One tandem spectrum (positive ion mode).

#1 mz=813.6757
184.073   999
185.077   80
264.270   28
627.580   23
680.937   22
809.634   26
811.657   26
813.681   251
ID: Tentatively the lipid SM 42:3;O2 (C47H91N2O6P, [M+H]+). The selected precursor is its M+2 isotope peak. Retention 6.9 min.

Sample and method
Source: Homo sapiens
Instrument: impact
Preparation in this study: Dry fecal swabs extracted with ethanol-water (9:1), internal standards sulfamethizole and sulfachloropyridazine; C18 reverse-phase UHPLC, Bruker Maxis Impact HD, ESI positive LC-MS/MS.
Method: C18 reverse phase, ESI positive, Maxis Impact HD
Extract: ethanol-water (9:1)
Material: feces
Clinical group: healthy
Time: day 12
Project: Malawi Legume Study
